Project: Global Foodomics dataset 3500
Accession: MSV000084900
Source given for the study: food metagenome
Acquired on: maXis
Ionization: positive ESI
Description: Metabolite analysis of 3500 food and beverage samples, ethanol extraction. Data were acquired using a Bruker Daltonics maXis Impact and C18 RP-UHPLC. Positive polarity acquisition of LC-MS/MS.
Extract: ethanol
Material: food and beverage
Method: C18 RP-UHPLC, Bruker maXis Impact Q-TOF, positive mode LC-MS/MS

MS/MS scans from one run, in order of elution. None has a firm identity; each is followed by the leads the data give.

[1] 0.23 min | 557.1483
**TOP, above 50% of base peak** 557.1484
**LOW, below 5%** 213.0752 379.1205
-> Likely formula C19H34O16 ([M+K]+, ion C19H34KO16+). Class: Organooxygen compounds. Another ion of the same compound would help confirm this.
Peak assignments: m/z 379.1205 C17H24KO7+ | m/z 557.1484 C19H34KO16+ precursor

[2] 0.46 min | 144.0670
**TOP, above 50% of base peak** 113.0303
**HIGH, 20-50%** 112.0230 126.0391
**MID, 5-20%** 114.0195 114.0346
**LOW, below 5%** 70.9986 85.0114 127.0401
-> Ion formula probably C6H10NO3+. May be an in-source fragment. Some main peaks are unassigned, so the spectrum may be mixed.

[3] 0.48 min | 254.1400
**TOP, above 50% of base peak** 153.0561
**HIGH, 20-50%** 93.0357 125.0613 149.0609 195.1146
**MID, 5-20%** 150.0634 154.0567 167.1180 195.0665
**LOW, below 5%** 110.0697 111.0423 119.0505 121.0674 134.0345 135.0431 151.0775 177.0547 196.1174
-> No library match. Formula candidates: C13H20NO4+ (score 0.65, explains 49%). If C13H20NO4+: main product ions: 195.0665 C10H11O4+, 153.0561 C8H9O3+, 149.0609 C9H9O2+, 125.0613 C7H9O2+, 119.0505 C8H7O+.

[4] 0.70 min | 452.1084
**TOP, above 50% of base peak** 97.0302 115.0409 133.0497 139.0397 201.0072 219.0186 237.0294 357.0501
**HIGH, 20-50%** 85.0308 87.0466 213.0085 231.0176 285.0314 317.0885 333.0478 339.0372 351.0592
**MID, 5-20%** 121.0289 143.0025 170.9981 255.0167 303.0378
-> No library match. Formula candidates: C15H23N3O11P+ (score 0.18, explains 87%). Low-mass fragments fit 115.0409 C5H7O3+, 97.0302 C5H5O2+.

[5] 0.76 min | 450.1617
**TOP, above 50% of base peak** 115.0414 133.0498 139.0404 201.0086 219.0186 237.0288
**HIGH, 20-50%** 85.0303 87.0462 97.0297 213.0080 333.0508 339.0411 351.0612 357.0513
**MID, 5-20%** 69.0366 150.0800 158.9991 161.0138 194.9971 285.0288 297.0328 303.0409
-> Ion formula probably C18H28NO12+.
Peak assignments: m/z 97.0297 C5H5O2+ | m/z 133.0498 C5H9O4+ | m/z 139.0404 C7H7O3+ | m/z 237.0288 C10H7NO6+•

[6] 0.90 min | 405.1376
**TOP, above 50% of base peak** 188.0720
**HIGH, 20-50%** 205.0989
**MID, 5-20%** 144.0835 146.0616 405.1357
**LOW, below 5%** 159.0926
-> Ion formula probably C15H26NaO11+. A better scan would help confirm this. Some main peaks are unassigned, so the spectrum may be mixed.

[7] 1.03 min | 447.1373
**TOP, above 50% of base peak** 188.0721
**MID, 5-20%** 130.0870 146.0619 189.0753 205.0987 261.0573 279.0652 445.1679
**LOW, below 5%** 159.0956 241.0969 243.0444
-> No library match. Formula candidates: C16H23N4O11+ (score 0.11, explains 88%).

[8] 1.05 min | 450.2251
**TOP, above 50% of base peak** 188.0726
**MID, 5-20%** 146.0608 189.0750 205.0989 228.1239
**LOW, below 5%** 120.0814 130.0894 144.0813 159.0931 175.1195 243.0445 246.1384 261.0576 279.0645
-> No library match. Formula candidates: C22H32N3O7+ (score 0.18, explains 86%).

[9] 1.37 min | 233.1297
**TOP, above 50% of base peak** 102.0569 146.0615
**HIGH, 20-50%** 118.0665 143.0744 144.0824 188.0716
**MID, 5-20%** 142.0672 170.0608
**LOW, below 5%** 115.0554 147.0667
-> [M+H]+ of C13H16N2O2; best candidate, uncertain: 2-(dimethylamino)-3-(1H-indol-3-yl)propanoic acid, CN(C)C(Cc1c[nH]c2ccccc12)C(=O)O. Class: Indoles and derivatives.
Structure candidates for C13H16N2O2 [M+H]+, most likely first: 2-(dimethylamino)-3-(1H-indol-3-yl)propanoic acid, CN(C)C(Cc1c[nH]c2ccccc12)C(=O)O (0.64) | something else (0.36)
Peak assignments: m/z 115.0554 C9H7+ | m/z 118.0665 C8H8N+ | m/z 142.0672 C10H8N+ loss of C3H9NO2 | m/z 143.0744 C10H9N+• | m/z 144.0824 C10H10N+ loss of C3H7NO2 | m/z 146.0615 C9H8NO+ loss of C4H9NO | m/z 170.0608 C11H8NO+ loss of C2H9NO | m/z 188.0716 C11H10NO2+ loss of C2H7N

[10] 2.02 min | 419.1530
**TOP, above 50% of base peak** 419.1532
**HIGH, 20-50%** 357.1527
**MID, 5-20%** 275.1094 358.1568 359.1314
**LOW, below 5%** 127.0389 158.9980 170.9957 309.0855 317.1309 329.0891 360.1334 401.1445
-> Ion formula probably C16H28NaO11+. A better scan would help confirm this.

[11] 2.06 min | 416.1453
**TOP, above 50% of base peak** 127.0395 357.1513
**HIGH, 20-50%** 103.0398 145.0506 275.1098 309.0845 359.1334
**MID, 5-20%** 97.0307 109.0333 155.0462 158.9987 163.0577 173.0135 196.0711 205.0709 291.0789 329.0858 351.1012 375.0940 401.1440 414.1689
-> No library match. No confident formula. Low-mass fragments fit 155.0462 C6H7N2O3+, 103.0398 C4H7O3+.

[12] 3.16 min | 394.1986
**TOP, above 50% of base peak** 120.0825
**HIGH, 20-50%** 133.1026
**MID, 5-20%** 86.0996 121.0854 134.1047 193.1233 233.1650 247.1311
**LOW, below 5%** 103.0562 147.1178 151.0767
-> Likely formula C19H27N3O6 ([M+H]+, ion C19H28N3O6+).
Structure candidates for C19H27N3O6 [M+H]+, most likely first: Leu-Phe-Asp, CC(C)CC(N)C(=O)NC(Cc1ccccc1)C(=O)NC(CC(=O)O)C(=O)O (0.18) | Ile-Phe-Asp, CCC(C)C(N)C(=O)NC(Cc1ccccc1)C(=O)NC(CC(=O)O)C(=O)O (0.05) | something else (0.77)
Peak assignments: m/z 120.0825 C8H10N+ | m/z 133.1026 C10H13+ | m/z 193.1233 C12H17O2+ | m/z 247.1311 C10H19N2O5+

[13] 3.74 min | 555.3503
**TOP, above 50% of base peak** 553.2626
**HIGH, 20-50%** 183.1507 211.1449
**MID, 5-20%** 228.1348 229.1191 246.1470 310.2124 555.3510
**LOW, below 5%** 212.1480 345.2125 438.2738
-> Ion formula probably C26H47N6O7+. A better scan would help confirm this.

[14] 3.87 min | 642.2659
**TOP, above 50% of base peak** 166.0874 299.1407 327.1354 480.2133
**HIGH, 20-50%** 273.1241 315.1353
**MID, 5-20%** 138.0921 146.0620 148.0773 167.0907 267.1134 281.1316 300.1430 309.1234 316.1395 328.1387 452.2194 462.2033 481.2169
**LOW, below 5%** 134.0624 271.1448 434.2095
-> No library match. No confident formula. Precursor loses C6H10O5 to 480.2133, C6H12O6 to 462.2033.

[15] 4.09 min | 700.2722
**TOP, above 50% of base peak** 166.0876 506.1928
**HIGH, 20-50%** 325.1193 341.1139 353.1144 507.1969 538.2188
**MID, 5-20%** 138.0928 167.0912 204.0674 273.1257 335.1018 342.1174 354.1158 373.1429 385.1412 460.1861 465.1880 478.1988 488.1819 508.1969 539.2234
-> Ion formula probably C34H42N3O13+.
Peak assignments: m/z 138.0928 C8H12NO+ | m/z 166.0876 C9H12NO2+ | m/z 204.0674 C11H10NO3+ | m/z 273.1257 C15H17N2O3+ | m/z 325.1193 C18H17N2O4+ | m/z 335.1018 C13H19O10+ | m/z 353.1144 C19H17N2O5+ | m/z 373.1429 C19H21N2O6+ | m/z 385.1412 C20H21N2O6+ | m/z 460.1861 C20H30NO11+ | m/z 488.1819 C21H30NO12+ | m/z 506.1928 C21H32NO13+ | m/z 538.2188 C25H34N2O11+•

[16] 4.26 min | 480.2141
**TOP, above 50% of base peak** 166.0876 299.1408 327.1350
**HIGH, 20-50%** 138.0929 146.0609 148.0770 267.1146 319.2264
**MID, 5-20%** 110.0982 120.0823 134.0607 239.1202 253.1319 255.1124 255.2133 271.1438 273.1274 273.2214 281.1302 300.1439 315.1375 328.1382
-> Ion formula probably C26H30N3O6+.
Peak assignments: m/z 110.0982 C7H12N+ | m/z 120.0823 C8H10N+ | m/z 134.0607 C8H8NO+ | m/z 138.0929 C8H12NO+ | m/z 146.0609 C9H8NO+ | m/z 148.0770 C9H10NO+ | m/z 166.0876 C9H12NO2+ | m/z 239.1202 C15H15N2O+ | m/z 253.1319 C13H19NO4+• | m/z 255.1124 C12H17NO5+• | m/z 267.1146 C16H15N2O2+ | m/z 271.1438 C13H21NO5+• | m/z 273.1274 C18H15N3+• | m/z 281.1302 C17H17N2O2+ | m/z 299.1408 C17H19N2O3+ | m/z 315.1375 C17H19N2O4+ | m/z 327.1350 C18H19N2O4+

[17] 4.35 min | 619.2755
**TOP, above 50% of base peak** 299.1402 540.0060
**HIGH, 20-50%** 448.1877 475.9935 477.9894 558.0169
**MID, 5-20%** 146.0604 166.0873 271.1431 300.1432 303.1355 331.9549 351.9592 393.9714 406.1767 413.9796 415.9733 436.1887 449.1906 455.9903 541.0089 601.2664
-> Ion formula probably C33H39N4O8+. A better scan would help confirm this. Some main peaks are unassigned, so the spectrum may be mixed.

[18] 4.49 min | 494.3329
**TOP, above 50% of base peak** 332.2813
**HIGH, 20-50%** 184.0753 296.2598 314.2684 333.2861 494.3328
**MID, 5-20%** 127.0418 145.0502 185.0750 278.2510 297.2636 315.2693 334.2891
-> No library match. No confident formula. Precursor loses C6H10O5 to 332.2813, C6H12O6 to 314.2684.

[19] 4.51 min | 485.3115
**TOP, above 50% of base peak** 269.2270 287.2379
**MID, 5-20%** 85.0307 109.1036 119.0897 121.1012 123.1187 127.0397 135.1180 145.0510 147.1217 159.1182 163.1511 173.1345 185.1325 187.1481 191.1415 199.1491 203.1432 231.1776 270.2302 288.2382
-> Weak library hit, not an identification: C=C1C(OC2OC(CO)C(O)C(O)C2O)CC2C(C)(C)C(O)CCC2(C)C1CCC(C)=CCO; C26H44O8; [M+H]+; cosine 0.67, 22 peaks. No confident formula. Low-mass fragments fit 173.1345 C13H17+, 159.1182 C12H15+, 135.1180 C10H15+, 123.1187 C9H15+.

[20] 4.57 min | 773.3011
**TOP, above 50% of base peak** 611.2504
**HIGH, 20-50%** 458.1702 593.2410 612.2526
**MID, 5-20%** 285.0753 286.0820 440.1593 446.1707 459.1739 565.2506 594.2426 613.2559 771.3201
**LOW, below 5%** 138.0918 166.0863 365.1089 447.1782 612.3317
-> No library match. No confident formula. Precursor loses C6H10O5 to 611.2504, C6H12O6 to 593.2410.

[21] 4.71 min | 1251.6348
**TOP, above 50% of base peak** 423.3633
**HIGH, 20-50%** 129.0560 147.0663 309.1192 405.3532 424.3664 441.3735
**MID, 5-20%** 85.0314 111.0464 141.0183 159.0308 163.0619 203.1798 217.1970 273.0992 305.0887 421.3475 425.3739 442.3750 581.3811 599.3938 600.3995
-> [M+H]+ of C60H98O27; a weak lead is CC1OC(OC2C(OC3C(OC4C(O)C(C(=O)O)OC(OC5CCC6(C)C(CCC7(C)C6CC=C6C8CC(C)(C)CCC8(CO)C(O)CC67C)C5(C)C)C4OC4OC(CO)C(O)C(O)C4O)OC(CO)C(O)C3O)OC(C)C(O)C2O)C(O)C(O)C1O or something close to it.
Peak assignments: m/z 129.0560 C6H9O3+ | m/z 147.0663 C6H11O4+ | m/z 159.0308 C6H7O5+ | m/z 163.0619 C6H11O5+ | m/z 203.1798 C15H23+ | m/z 217.1970 C16H25+ | m/z 273.0992 C12H17O7+ | m/z 305.0887 C12H17O9+ | m/z 309.1192 C12H21O9+ | m/z 405.3532 C30H45+ | m/z 421.3475 C30H45O+ | m/z 423.3633 C30H47O+ | m/z 441.3735 C30H49O2+

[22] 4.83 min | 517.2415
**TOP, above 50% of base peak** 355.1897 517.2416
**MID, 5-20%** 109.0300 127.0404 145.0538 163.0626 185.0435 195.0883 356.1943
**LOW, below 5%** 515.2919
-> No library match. No confident formula. Precursor loses C6H10O5 to 355.1897. Low-mass fragments fit 127.0404 C6H7O3+, 109.0300 C6H5O2+.
